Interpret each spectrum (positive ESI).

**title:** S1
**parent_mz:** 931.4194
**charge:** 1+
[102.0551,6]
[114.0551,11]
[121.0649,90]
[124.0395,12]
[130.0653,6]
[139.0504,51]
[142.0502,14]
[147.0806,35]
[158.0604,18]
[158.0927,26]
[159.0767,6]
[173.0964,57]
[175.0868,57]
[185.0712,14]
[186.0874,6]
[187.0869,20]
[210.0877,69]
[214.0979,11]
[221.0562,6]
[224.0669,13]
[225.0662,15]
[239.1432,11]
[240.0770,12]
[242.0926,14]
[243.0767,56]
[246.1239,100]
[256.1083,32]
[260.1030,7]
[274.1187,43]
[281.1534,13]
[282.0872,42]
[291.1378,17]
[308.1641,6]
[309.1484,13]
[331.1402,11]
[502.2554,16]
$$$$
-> Tentative composition C46H59N8O13+. (p = 0.59). RT = 6.4 min.
Assigned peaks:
  102.0551 C4H8NO2+
  114.0551 C5H8NO2+
  121.0649 C8H9O+
  124.0395 C6H6NO2+
  130.0653 C9H8N+
  139.0504 C6H7N2O2+
  142.0502 C6H8NO3+
  147.0806 C10H11O+
  158.0604 C10H8NO+
  158.0927 C6H12N3O2+
  159.0767 C6H11N2O3+
  173.0964 C12H13O+
  175.0868 C10H11N2O+
  185.0712 C11H9N2O+
  186.0874 C7H12N3O3+
  187.0869 C11H11N2O+
  210.0877 C9H12N3O3+
  214.0979 C12H12N3O+
  225.0662 C13H9N2O2+
  239.1432 C17H19O+
  240.0770 C13H10N3O2+
  242.0926 C13H12N3O2+
  243.0767 C13H11N2O3+
  246.1239 C13H16N3O2+
  256.1083 C14H14N3O2+
  260.1030 C13H14N3O3+
  274.1187 C14H16N3O3+
  281.1534 C19H21O2+
  282.0872 C15H12N3O3+
  308.1641 C20H22NO2+
  309.1484 C20H21O3+

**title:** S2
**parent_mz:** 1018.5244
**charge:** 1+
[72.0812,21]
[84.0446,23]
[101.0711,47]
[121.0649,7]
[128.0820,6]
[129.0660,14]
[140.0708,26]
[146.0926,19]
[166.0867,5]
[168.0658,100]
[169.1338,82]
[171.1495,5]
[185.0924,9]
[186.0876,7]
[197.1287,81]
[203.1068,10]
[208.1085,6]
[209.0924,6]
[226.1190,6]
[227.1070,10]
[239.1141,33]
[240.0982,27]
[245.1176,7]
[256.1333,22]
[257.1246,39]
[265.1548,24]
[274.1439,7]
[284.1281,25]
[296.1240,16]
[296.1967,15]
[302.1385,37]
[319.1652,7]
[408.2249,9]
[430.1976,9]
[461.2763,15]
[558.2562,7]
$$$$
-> Fragments with one fitting formula: 101.0711 C4H9N2O+, 84.0446 C4H6NO+, 72.0812 C4H10N+. Formula: undetermined. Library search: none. RT = 6.4 min

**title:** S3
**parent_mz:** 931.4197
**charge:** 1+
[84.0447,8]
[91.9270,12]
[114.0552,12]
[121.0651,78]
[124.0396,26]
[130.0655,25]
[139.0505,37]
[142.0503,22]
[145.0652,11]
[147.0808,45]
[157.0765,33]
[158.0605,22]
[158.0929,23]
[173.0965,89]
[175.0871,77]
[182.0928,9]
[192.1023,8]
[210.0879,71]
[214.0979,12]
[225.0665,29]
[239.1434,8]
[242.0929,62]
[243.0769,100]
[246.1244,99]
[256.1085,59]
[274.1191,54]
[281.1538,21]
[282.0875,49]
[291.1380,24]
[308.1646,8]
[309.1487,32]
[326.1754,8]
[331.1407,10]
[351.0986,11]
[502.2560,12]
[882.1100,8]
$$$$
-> Tentative composition C46H59N8O13+. (p = 0.59). RT = 6.5 min.
Assigned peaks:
  84.0447 C4H6NO+
  114.0552 C5H8NO2+
  121.0651 C8H9O+
  124.0396 C6H6NO2+
  130.0655 C9H8N+
  139.0505 C6H7N2O2+
  142.0503 C6H8NO3+
  145.0652 C10H9O+
  147.0808 C10H11O+
  157.0765 C10H9N2+
  158.0605 C10H8NO+
  158.0929 C6H12N3O2+
  173.0965 C12H13O+
  175.0871 C10H11N2O+
  182.0928 C8H12N3O2+
  192.1023 C11H14NO2+
  210.0879 C9H12N3O3+
  214.0979 C12H12N3O+
  225.0665 C13H9N2O2+
  239.1434 C17H19O+
  242.0929 C13H12N3O2+
  243.0769 C13H11N2O3+
  246.1244 C13H16N3O2+
  256.1085 C14H14N3O2+
  274.1191 C14H16N3O3+
  281.1538 C19H21O2+
  282.0875 C15H12N3O3+
  308.1646 C20H22NO2+
  309.1487 C20H21O3+
  326.1754 C20H24NO3+

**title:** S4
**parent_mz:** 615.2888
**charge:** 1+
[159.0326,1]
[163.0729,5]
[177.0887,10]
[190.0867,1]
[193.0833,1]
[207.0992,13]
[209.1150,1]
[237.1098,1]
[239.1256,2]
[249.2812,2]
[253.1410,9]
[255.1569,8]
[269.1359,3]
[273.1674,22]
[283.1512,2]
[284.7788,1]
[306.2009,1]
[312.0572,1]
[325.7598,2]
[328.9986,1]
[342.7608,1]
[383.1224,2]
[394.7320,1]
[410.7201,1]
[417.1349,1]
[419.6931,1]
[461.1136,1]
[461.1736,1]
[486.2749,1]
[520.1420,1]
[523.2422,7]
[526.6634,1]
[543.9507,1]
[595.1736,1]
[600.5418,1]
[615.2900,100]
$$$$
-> Candidate ion formulas, none certain: C30H44N2NaO10+ 0.12. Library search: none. RT = 6.6 min

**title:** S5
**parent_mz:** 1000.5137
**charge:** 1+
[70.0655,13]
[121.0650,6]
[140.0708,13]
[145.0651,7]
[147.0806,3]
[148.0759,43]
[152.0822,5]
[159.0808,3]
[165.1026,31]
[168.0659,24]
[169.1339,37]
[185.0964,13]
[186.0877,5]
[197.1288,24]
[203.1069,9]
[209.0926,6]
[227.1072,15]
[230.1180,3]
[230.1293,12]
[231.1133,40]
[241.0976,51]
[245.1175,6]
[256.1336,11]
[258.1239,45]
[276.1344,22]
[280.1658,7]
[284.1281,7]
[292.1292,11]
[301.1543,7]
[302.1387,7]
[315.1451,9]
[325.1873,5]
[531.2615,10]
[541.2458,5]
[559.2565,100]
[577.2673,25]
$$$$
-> Fragments with one fitting formula: 169.1339 C9H17N2O+, 168.0659 C8H10NO3+, 70.0655 C4H8N+. Formula: undetermined. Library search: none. RT = 6.6 min

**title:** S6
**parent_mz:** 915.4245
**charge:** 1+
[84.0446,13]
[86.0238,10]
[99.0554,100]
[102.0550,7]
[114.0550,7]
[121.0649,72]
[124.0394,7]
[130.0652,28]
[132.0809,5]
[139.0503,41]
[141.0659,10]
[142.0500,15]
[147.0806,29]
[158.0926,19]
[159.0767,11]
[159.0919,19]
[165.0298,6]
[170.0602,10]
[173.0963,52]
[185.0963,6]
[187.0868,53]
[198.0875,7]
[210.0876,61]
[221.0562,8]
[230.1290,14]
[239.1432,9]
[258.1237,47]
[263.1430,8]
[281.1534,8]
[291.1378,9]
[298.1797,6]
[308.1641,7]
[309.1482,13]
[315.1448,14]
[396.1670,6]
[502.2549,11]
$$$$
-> Likely formula C46H58N8O12 ([M+H]+, ion C46H59N8O12+). (p = 0.74). RT = 6.8 min.
Assigned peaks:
  84.0446 C4H6NO+
  86.0238 C3H4NO2+
  99.0554 C4H7N2O+
  102.0550 C4H8NO2+
  114.0550 C5H8NO2+
  121.0649 C8H9O+
  124.0394 C6H6NO2+
  130.0652 C9H8N+
  132.0809 C9H10N+
  139.0503 C6H7N2O2+
  141.0659 C6H9N2O2+
  142.0500 C6H8NO3+
  147.0806 C10H11O+
  158.0926 C6H12N3O2+
  159.0767 C6H11N2O3+
  159.0919 C10H11N2+
  165.0298 C7H5N2O3+
  170.0602 C11H8NO+
  173.0963 C12H13O+
  185.0963 C13H13O+
  187.0868 C11H11N2O+
  198.0875 C8H12N3O3+
  210.0876 C9H12N3O3+
  230.1290 C13H16N3O+
  239.1432 C17H19O+
  258.1237 C14H16N3O2+
  263.1430 C19H19O+
  281.1534 C19H21O2+
  298.1797 C19H24NO2+
  308.1641 C20H22NO2+
  309.1482 C20H21O3+

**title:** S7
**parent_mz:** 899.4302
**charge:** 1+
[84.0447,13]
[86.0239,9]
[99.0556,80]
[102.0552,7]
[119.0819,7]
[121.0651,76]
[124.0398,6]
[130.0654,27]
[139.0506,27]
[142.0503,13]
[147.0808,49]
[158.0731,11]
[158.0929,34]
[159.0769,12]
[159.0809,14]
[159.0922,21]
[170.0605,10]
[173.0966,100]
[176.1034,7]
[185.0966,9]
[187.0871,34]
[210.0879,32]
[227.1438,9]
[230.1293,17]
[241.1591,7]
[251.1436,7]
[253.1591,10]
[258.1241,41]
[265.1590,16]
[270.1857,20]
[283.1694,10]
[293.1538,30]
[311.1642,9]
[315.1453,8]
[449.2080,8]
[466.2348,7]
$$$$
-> Tentative composition C46H59N8O11+. (p = 0.56). RT = 7.0 min.
Assigned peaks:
  84.0447 C4H6NO+
  86.0239 C3H4NO2+
  99.0556 C4H7N2O+
  102.0552 C4H8NO2+
  119.0819 C4H11N2O2+
  121.0651 C8H9O+
  124.0398 C6H6NO2+
  130.0654 C9H8N+
  139.0506 C6H7N2O2+
  142.0503 C6H8NO3+
  147.0808 C10H11O+
  158.0731 C11H10O+•
  158.0929 C6H12N3O2+
  159.0769 C6H11N2O3+
  159.0809 C11H11O+
  159.0922 C10H11N2+
  170.0605 C11H8NO+
  173.0966 C12H13O+
  176.1034 C6H14N3O3+
  185.0966 C13H13O+
  187.0871 C11H11N2O+
  210.0879 C9H12N3O3+
  227.1438 C16H19O+
  230.1293 C13H16N3O+
  241.1591 C17H21O+
  251.1436 C18H19O+
  253.1591 C18H21O+
  258.1241 C14H16N3O2+
  265.1590 C19H21O+
  270.1857 C18H24NO+
  283.1694 C19H23O2+
  293.1538 C20H21O2+
  311.1642 C20H23O3+

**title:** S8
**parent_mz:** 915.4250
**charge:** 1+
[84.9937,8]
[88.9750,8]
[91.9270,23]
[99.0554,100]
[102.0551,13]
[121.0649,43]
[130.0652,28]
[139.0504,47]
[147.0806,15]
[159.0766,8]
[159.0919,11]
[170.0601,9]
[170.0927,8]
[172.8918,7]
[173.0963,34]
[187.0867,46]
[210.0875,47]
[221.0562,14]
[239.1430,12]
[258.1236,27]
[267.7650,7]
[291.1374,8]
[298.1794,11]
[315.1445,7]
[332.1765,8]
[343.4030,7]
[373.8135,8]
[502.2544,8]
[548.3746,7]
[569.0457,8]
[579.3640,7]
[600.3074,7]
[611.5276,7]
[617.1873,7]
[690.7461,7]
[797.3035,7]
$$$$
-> Tentative composition C46H59N8O12+. A better scan would help confirm this. (p = 0.73). RT = 7.2 min.
Assigned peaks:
  99.0554 C4H7N2O+
  102.0551 C4H8NO2+
  121.0649 C8H9O+
  130.0652 C9H8N+
  139.0504 C6H7N2O2+
  147.0806 C10H11O+
  159.0766 C6H11N2O3+
  159.0919 C10H11N2+
  170.0601 C11H8NO+
  170.0927 C7H12N3O2+
  173.0963 C12H13O+
  187.0867 C11H11N2O+
  210.0875 C9H12N3O3+
  239.1430 C17H19O+
  258.1236 C14H16N3O2+
  797.3035 C42H45N4O12+

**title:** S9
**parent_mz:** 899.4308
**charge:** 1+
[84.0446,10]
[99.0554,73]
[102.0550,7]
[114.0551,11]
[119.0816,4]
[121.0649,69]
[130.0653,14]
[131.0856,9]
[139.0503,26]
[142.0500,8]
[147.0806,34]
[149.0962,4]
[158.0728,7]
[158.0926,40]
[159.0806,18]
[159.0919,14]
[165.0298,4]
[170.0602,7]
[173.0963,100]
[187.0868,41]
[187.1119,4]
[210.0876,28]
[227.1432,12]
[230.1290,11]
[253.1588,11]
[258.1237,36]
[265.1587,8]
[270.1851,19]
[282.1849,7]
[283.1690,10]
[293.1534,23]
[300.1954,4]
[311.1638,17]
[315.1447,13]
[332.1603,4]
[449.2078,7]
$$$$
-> Tentative composition C46H59N8O11+. (p = 0.56). RT = 7.2 min.
Assigned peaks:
  84.0446 C4H6NO+
  99.0554 C4H7N2O+
  102.0550 C4H8NO2+
  114.0551 C5H8NO2+
  121.0649 C8H9O+
  130.0653 C9H8N+
  131.0856 C10H11+
  139.0503 C6H7N2O2+
  142.0500 C6H8NO3+
  147.0806 C10H11O+
  158.0926 C6H12N3O2+
  159.0806 C11H11O+
  159.0919 C10H11N2+
  170.0602 C11H8NO+
  173.0963 C12H13O+
  187.0868 C11H11N2O+
  210.0876 C9H12N3O3+
  227.1432 C16H19O+
  230.1290 C13H16N3O+
  253.1588 C18H21O+
  258.1237 C14H16N3O2+
  265.1587 C19H21O+
  270.1851 C18H24NO+
  282.1849 C19H24NO+
  283.1690 C19H23O2+
  293.1534 C20H21O2+
  311.1638 C20H23O3+

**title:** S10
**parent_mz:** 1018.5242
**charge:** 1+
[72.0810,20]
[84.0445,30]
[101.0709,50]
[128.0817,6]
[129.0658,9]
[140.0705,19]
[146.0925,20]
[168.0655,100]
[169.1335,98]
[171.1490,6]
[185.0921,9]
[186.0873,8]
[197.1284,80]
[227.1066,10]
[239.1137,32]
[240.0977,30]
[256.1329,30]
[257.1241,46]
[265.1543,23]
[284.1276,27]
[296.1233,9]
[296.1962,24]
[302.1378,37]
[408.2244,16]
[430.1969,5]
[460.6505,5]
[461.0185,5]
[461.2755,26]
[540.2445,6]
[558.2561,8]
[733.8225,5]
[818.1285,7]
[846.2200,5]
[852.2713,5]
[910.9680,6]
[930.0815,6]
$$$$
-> Fragments with one fitting formula: 101.0709 C4H9N2O+, 84.0445 C4H6NO+, 72.0810 C4H10N+. Formula: undetermined. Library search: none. RT = 7.3 min

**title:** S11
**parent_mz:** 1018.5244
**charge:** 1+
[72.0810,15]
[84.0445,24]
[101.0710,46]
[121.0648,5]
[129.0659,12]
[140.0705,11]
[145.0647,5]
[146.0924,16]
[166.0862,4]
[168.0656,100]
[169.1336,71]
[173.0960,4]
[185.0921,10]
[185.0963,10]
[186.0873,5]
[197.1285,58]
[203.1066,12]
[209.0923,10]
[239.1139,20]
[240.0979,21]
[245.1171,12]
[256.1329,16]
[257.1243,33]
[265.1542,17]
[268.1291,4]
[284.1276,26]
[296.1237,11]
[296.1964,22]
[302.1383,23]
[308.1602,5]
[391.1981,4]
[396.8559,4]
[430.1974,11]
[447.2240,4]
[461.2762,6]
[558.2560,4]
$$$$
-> Fragments with one fitting formula: 101.0710 C4H9N2O+, 84.0445 C4H6NO+, 72.0810 C4H10N+. Formula: undetermined. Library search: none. RT = 7.5 min

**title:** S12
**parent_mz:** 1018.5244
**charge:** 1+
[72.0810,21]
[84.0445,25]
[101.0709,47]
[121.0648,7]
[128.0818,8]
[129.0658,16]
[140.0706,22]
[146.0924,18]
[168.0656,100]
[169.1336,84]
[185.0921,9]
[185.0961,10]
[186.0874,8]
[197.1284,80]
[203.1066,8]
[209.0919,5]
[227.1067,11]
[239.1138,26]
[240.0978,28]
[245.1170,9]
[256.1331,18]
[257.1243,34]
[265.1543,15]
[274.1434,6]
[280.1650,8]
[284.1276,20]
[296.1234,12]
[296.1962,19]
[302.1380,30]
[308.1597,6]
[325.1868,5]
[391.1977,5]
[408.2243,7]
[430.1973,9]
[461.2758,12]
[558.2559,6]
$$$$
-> Fragments with one fitting formula: 101.0709 C4H9N2O+, 84.0445 C4H6NO+, 72.0810 C4H10N+. Formula: undetermined. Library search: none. RT = 7.7 min

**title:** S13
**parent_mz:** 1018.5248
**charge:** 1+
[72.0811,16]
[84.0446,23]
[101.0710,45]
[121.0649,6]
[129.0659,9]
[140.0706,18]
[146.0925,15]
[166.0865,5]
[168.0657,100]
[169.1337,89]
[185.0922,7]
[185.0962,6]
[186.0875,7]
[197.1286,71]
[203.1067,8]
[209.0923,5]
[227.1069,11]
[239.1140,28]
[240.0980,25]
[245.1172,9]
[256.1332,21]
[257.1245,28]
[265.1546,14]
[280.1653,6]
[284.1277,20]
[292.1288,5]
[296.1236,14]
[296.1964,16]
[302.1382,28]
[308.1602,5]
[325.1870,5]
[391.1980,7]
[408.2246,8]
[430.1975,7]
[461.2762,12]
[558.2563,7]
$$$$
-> Fragments with one fitting formula: 101.0710 C4H9N2O+, 84.0446 C4H6NO+, 72.0811 C4H10N+. Formula: undetermined. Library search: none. RT = 7.8 min

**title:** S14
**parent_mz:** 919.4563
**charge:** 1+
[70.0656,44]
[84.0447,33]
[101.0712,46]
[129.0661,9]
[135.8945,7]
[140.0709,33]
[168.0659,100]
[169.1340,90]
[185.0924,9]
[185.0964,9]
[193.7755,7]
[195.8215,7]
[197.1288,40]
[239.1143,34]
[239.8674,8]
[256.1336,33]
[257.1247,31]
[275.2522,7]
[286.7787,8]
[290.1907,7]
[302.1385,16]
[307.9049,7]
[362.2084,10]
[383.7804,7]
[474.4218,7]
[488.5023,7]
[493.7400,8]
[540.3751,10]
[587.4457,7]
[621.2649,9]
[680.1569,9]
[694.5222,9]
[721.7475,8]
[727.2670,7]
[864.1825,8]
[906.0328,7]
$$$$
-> Fragments with one fitting formula: 169.1340 C9H17N2O+, 168.0659 C8H10NO3+, 140.0709 C7H10NO2+, 101.0712 C4H9N2O+, 84.0447 C4H6NO+, 70.0656 C4H8N+. Formula: undetermined. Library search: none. RT = 7.9 min

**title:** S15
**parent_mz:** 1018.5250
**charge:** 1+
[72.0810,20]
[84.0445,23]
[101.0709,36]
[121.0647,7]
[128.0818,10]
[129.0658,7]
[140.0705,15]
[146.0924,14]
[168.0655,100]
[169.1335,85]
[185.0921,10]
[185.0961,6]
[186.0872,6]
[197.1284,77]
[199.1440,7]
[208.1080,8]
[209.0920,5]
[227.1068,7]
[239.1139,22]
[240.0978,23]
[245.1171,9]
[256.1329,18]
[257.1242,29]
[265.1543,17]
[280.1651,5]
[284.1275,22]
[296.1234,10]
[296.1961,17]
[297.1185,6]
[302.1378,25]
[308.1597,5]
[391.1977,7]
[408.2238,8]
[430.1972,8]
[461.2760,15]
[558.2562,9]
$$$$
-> Fragments with one fitting formula: 101.0709 C4H9N2O+, 84.0445 C4H6NO+, 72.0810 C4H10N+. Formula: undetermined. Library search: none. RT = 7.9 min

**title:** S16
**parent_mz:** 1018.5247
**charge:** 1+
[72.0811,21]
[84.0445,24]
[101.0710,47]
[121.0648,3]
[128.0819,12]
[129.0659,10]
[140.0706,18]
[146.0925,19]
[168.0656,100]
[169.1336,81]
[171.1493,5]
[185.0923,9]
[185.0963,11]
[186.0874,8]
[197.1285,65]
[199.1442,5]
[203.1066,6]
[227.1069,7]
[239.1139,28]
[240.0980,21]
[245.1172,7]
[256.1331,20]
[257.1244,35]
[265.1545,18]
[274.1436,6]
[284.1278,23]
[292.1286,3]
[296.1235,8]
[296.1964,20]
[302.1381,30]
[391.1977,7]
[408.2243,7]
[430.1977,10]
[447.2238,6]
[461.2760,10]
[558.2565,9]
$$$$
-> Fragments with one fitting formula: 101.0710 C4H9N2O+, 84.0445 C4H6NO+, 72.0811 C4H10N+. Formula: undetermined. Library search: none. RT = 8.0 min

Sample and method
Organism or sample type: Methanobacterium
Acquired on: Q-Exactive
Study design: Untargeted LC-MS/MS natural product screening of a methane-producing archaeon (Methanobacterium). Wild type, a 15N-labelled wild type and a knockout strain were each run in duplicate.
Genotype: wild type
Treatment: unlabelled
Method: Q-Exactive, MS2 high resolution
Title: Methanobacter - Natural Product screen
